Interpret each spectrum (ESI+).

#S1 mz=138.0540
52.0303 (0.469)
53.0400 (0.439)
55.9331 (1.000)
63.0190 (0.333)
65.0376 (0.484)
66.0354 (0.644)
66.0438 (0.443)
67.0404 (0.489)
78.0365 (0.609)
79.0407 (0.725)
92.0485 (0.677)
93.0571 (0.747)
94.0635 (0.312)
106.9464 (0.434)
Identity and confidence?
The ion is C7H8NO2+. Some main peaks are unassigned, so the spectrum may be mixed. RT = 56 s

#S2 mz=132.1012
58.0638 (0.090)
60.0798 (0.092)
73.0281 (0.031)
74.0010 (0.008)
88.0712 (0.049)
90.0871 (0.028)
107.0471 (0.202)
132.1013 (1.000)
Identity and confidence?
The ion is C6H14NO2+. This scan alone may not settle the call. RT = 20 s

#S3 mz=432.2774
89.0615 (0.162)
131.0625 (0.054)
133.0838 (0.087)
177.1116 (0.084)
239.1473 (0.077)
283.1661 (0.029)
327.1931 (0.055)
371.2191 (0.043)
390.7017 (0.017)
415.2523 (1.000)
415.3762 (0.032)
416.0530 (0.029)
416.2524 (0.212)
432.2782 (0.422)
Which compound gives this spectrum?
[M+NH4]+ of C18H38O10, probably Nonaethylene glycol, OCCOCCOCCOCCOCCOCCOCCOCCOCCO. Class: Organooxygen compounds. This scan alone may not settle the call. Confidence 0.71. RT = 63 s.
Peaks:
- 432.2782 precursor
- 415.2523 C18H39O10+ loss of NH3
- 239.1473 C10H23O6+ loss of C8H19NO4
- 177.1116 C8H17O4+
- 133.0838 C6H13O3+
Candidates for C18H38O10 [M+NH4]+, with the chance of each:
- Nonaethylene glycol, OCCOCCOCCOCCOCCOCCOCCOCCOCCO: 71%
- something else: 29%

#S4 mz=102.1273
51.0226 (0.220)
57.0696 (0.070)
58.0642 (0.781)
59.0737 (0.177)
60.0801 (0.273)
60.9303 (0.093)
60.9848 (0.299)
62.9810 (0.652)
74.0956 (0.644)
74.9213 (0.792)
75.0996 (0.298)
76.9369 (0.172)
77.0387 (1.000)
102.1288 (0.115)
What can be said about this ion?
Best ion formula, uncertain: C6H16N+. Some main peaks are unassigned, so the spectrum may be mixed. RT = 25 s

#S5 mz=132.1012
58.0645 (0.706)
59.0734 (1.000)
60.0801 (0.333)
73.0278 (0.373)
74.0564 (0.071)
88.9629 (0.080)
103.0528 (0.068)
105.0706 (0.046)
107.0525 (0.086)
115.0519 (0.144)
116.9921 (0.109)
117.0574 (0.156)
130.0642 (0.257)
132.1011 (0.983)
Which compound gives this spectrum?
The ion is C6H14NO2+. This scan alone may not settle the call. Confidence 0.98. RT = 31 s.
Peaks:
- 132.1011 precursor
- 73.0278 C3H5O2+ loss of C3H9N
- 60.0801 C3H10N+ loss of C3H4O2
- 58.0645 C3H8N+ loss of C3H6O2
Candidates, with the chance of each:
- (2-hydroxy-3-oxopropyl)-trimethylazanium, C[N+](C)(C)CC(O)C=O as [M]+: 17%
- Beta-alanine betaine, C[N+](C)(C)CCC(=O)[O-] as [M+H]+: 13%
- something else: 70%

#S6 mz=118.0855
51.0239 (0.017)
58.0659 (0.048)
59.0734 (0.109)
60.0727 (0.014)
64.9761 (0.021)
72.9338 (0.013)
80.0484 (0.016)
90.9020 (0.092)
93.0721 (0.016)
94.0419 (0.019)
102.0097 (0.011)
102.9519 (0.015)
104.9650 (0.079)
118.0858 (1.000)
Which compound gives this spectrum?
The ion is C5H12NO2+. RT = 37 s

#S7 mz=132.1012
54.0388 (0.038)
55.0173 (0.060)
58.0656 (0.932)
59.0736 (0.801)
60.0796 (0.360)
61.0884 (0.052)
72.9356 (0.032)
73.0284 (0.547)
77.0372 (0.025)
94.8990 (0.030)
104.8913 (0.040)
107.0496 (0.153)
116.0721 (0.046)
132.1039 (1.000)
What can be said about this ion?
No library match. Formula candidates: C6H14NO2+, score 0.57. If C6H14NO2+: assigned ions: 73.0284 C3H5O2+, 58.0656 C3H8N+, 55.0173 C3H3O+. Mass differences fit C3H9N to 73.0284. RT = 18 s

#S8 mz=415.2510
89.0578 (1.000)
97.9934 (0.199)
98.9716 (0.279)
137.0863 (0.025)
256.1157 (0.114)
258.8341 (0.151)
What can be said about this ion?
[M+H]+ of C18H38O10; best candidate, uncertain: Nonaethylene glycol, OCCOCCOCCOCCOCCOCCOCCOCCOCCO. This scan alone may not settle the call. Confidence 0.59. RT = 64 s.
Peaks:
- 89.0578 C4H9O2+
Candidates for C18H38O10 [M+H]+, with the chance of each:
- Nonaethylene glycol, OCCOCCOCCOCCOCCOCCOCCOCCOCCO: 59%
- something else: 41%

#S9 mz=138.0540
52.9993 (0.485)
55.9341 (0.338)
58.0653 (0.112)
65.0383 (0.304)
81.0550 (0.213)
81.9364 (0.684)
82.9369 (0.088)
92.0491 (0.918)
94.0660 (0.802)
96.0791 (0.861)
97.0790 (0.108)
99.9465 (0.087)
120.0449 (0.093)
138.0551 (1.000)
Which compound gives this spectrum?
The ion is C7H8NO2+. RT = 18 s

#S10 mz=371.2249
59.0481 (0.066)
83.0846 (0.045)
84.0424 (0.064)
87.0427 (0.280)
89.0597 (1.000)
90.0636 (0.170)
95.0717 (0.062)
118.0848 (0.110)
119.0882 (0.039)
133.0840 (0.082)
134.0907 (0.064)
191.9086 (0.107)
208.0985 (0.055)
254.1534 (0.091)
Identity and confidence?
[M+H]+ of C16H34O9, probably Octaethylene glycol, OCCOCCOCCOCCOCCOCCOCCOCCO. Class: Organooxygen compounds. This scan alone may not settle the call. Confidence 0.83. RT = 59 s.
Peaks:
- 133.0840 C6H13O3+
- 89.0597 C4H9O2+
- 87.0427 C4H7O2+
- 83.0846 C6H11+
- 59.0481 C3H7O+
Candidates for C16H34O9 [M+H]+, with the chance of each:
- Octaethylene glycol, OCCOCCOCCOCCOCCOCCOCCOCCO: 83%
- something else: 17%

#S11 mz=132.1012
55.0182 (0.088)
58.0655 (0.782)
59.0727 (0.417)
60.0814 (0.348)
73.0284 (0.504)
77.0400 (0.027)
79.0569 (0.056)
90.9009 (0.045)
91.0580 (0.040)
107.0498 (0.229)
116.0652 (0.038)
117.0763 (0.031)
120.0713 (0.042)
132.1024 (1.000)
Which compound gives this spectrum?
Likely formula C6H13NO2 ([M+H]+, ion C6H14NO2+). Confidence 0.89. RT = 47 s.
Peaks:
- 132.1024 precursor
- 73.0284 C3H5O2+ loss of C3H9N
- 60.0814 C3H10N+ loss of C3H4O2
- 58.0655 C3H8N+ loss of C3H6O2
- 55.0182 C3H3O+ loss of C3H11NO
Candidates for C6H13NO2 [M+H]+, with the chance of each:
- Beta-alanine betaine, C[N+](C)(C)CCC(=O)[O-]: 55%
- something else: 45%

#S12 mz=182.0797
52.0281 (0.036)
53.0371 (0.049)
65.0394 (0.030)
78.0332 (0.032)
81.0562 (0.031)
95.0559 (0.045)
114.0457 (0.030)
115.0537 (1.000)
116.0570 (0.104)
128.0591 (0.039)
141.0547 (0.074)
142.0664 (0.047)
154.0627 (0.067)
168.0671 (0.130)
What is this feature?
Best ion formula, uncertain: C9H12NO3+. RT = 67 s

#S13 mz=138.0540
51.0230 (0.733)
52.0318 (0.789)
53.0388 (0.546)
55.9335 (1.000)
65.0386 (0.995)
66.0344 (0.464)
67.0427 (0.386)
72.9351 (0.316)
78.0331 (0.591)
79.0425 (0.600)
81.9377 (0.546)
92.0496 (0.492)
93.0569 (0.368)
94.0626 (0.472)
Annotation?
The ion is C7H8NO2+. Class: Pyridines and derivatives. Confidence 1.00. RT = 43 s.
Peaks:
- 92.0496 C6H6N+ loss of CH2O2
- 78.0331 C5H4N+ loss of C2H4O2
- 66.0344 C4H4N+ loss of C3H4O2
- 65.0386 C5H5+ loss of C2H3NO2
- 53.0388 C4H5+ loss of C3H3NO2
- 51.0230 C4H3+ loss of C3H5NO2

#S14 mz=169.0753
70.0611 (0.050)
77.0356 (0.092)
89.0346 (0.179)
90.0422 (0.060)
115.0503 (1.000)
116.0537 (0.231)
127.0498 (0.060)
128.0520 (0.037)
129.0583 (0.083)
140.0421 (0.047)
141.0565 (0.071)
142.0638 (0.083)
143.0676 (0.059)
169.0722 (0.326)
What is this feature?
The ion is C11H9N2+. This scan alone may not settle the call. Some main peaks are unassigned, so the spectrum may be mixed. RT = 68 s

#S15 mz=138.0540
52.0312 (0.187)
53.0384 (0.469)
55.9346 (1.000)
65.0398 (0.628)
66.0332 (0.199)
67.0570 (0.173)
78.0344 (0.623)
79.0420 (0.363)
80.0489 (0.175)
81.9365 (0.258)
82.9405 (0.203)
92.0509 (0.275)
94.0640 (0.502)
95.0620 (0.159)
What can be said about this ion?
The ion is C7H8NO2+. Class: Pyridines and derivatives. Confidence 1.00. RT = 30 s.
Peaks:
- 94.0640 C6H8N+ loss of CO2
- 80.0489 C5H6N+ loss of C2H2O2
- 78.0344 C5H4N+ loss of C2H4O2
- 66.0332 C4H4N+ loss of C3H4O2
- 65.0398 C5H5+ loss of C2H3NO2
- 53.0384 C4H5+ loss of C3H3NO2

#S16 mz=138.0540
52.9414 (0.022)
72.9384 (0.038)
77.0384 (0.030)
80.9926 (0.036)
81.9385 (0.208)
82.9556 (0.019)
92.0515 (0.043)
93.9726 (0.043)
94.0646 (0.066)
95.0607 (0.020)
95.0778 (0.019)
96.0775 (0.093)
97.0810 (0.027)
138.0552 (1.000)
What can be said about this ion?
Best ion formula, uncertain: C7H8NO2+. RT = 51 s

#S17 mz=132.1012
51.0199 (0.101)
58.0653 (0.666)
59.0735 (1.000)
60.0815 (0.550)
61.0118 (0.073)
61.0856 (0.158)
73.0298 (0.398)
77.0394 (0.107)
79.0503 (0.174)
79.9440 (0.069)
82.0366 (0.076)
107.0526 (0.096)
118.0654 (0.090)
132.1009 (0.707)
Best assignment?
The ion is C6H14NO2+. This scan alone may not settle the call. Confidence 0.98. RT = 29 s.
Peaks:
- 132.1009 precursor
- 60.0815 C3H10N+ loss of C3H4O2
- 58.0653 C3H8N+ loss of C3H6O2
Candidates, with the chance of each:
- (2-hydroxy-3-oxopropyl)-trimethylazanium, C[N+](C)(C)CC(O)C=O as [M]+: 17%
- Beta-alanine betaine, C[N+](C)(C)CCC(=O)[O-] as [M+H]+: 13%
- something else: 70%

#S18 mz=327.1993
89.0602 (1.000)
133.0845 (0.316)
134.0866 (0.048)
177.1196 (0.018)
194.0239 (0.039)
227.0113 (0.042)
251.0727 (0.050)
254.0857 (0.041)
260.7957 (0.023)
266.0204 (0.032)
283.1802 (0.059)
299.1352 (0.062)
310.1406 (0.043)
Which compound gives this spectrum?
[M+H]+ of C14H30O8, probably heptaethylene glycol, OCCOCCOCCOCCOCCOCCOCCO. Class: Organooxygen compounds. This scan alone may not settle the call. Confidence 0.90. RT = 53 s.
Peaks:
- 133.0845 C6H13O3+ loss of C8H18O5
- 89.0602 C4H9O2+
Candidates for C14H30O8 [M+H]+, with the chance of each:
- heptaethylene glycol, OCCOCCOCCOCCOCCOCCOCCO: 90%
- something else: 10%

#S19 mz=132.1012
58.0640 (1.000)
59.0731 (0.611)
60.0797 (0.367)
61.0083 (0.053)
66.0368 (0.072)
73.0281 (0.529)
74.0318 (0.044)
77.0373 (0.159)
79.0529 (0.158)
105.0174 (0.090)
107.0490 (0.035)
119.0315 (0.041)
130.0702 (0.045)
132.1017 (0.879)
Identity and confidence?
Likely formula C6H13NO2 ([M+H]+, ion C6H14NO2+). Confidence 0.89. RT = 61 s.
Peaks:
- 132.1017 precursor
- 79.0529 C6H7+ loss of 2 H2O + NH3
- 73.0281 C3H5O2+ loss of C3H9N
- 60.0797 C3H10N+ loss of C3H4O2
- 58.0640 C3H8N+ loss of C3H6O2
Candidates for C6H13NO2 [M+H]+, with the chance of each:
- Beta-alanine betaine, C[N+](C)(C)CCC(=O)[O-]: 55%
- something else: 45%

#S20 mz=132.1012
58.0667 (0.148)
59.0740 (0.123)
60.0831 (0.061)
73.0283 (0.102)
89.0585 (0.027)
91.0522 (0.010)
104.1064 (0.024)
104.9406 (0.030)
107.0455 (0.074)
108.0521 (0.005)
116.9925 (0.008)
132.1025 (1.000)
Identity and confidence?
The ion is C6H14NO2+. This scan alone may not settle the call. RT = 29 s

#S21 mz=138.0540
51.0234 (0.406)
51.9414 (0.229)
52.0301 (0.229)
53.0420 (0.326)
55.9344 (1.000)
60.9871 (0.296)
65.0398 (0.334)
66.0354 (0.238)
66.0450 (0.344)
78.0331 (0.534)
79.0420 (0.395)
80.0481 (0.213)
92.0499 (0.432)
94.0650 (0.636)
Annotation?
The ion is C7H8NO2+. Class: Pyridines and derivatives. Confidence 1.00. RT = 39 s.
Peaks:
- 94.0650 C6H8N+ loss of CO2
- 92.0499 C6H6N+ loss of CH2O2
- 80.0481 C5H6N+ loss of C2H2O2
- 78.0331 C5H4N+ loss of C2H4O2
- 65.0398 C5H5+ loss of C2H3NO2
- 51.0234 C4H3+ loss of C3H5NO2

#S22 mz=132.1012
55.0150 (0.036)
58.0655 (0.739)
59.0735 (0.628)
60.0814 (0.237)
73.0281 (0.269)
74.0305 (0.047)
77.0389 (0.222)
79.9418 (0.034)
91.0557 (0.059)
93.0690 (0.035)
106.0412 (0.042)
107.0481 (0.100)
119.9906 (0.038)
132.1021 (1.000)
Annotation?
The ion is C6H14NO2+. This scan alone may not settle the call. Confidence 0.98. RT = 51 s.
Peaks:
- 132.1021 precursor
- 73.0281 C3H5O2+ loss of C3H9N
- 60.0814 C3H10N+ loss of C3H4O2
- 58.0655 C3H8N+ loss of C3H6O2
Candidates, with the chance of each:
- (2-hydroxy-3-oxopropyl)-trimethylazanium, C[N+](C)(C)CC(O)C=O as [M]+: 17%
- Beta-alanine betaine, C[N+](C)(C)CCC(=O)[O-] as [M+H]+: 13%
- something else: 70%

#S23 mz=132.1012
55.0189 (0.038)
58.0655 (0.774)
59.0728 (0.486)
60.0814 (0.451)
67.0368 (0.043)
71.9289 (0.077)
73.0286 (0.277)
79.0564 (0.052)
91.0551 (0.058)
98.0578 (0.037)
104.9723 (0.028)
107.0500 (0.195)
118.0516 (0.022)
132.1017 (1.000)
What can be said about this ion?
Likely formula C6H13NO2 ([M+H]+, ion C6H14NO2+). Confidence 0.89. RT = 49 s.
Peaks:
- 132.1017 precursor
- 73.0286 C3H5O2+ loss of C3H9N
- 60.0814 C3H10N+ loss of C3H4O2
- 58.0655 C3H8N+ loss of C3H6O2
- 55.0189 C3H3O+ loss of C3H11NO
Candidates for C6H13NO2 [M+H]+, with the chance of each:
- Beta-alanine betaine, C[N+](C)(C)CCC(=O)[O-]: 55%
- something else: 45%

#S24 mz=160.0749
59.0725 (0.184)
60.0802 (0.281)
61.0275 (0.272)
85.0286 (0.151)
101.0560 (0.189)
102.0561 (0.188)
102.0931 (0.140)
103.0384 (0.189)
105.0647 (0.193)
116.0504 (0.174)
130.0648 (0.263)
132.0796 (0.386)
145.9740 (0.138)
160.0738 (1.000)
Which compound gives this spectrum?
Likely formula C10H9NO ([M+H]+, ion C10H10NO+). RT = 35 s

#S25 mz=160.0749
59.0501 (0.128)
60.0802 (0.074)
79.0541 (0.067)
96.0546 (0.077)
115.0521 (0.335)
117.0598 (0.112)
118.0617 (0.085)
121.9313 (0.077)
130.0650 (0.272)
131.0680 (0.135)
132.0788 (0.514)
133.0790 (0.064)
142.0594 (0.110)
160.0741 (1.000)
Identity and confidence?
Likely formula C10H9NO ([M+H]+, ion C10H10NO+). RT = 32 s

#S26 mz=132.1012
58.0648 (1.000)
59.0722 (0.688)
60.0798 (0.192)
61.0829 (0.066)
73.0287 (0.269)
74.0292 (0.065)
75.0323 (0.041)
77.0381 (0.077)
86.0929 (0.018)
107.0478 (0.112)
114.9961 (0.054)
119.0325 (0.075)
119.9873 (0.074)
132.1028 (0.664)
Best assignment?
Likely formula C6H13NO2 ([M+H]+, ion C6H14NO2+). Confidence 0.89. RT = 43 s.
Peaks:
- 132.1028 precursor
- 73.0287 C3H5O2+ loss of C3H9N
- 60.0798 C3H10N+ loss of C3H4O2
- 58.0648 C3H8N+ loss of C3H6O2
Candidates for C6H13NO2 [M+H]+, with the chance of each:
- Beta-alanine betaine, C[N+](C)(C)CCC(=O)[O-]: 55%
- something else: 45%

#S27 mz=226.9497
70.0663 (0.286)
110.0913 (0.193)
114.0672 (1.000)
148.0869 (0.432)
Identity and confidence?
Probably not a sample metabolite as such: salt cluster ion, C3HO4F3Na3+. This scan alone may not settle the call. Confidence 0.95. RT = 21 s

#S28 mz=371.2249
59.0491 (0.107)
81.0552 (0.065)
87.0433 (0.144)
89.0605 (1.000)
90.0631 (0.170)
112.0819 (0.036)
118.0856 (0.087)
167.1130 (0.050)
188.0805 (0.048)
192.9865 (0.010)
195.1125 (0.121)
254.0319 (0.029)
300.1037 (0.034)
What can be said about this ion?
[M+H]+ of C16H34O9, probably Octaethylene glycol, OCCOCCOCCOCCOCCOCCOCCOCCO. Class: Organooxygen compounds. This scan alone may not settle the call. Confidence 0.83. RT = 57 s.
Peaks:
- 89.0605 C4H9O2+
- 87.0433 C4H7O2+
- 59.0491 C3H7O+
Candidates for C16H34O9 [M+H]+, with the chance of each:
- Octaethylene glycol, OCCOCCOCCOCCOCCOCCOCCOCCO: 83%
- something else: 17%

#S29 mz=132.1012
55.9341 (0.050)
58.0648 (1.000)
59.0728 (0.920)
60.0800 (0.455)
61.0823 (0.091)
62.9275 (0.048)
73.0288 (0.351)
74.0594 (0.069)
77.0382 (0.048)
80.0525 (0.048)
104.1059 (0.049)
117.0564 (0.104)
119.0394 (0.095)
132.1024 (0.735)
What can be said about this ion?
Likely formula C6H13NO2 ([M+H]+, ion C6H14NO2+). Confidence 0.87. RT = 25 s.
Peaks:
- 132.1024 precursor
- 104.1059 C5H14NO+ loss of CO
- 74.0594 C3H8NO+ loss of C3H6O
- 73.0288 C3H5O2+ loss of C3H9N
- 60.0800 C3H10N+ loss of C3H4O2
- 58.0648 C3H8N+ loss of C3H6O2
Candidates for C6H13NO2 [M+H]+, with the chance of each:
- Beta-alanine betaine, C[N+](C)(C)CCC(=O)[O-]: 54%
- something else: 46%

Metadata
Species: Antarctic bacteria
Mass spectrometer: Agilent QTOF
Preparation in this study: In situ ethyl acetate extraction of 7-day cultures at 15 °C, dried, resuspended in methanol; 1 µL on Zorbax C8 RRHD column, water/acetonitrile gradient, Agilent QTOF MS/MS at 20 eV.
Medium: ISP4
Treatment: untreated control
Title: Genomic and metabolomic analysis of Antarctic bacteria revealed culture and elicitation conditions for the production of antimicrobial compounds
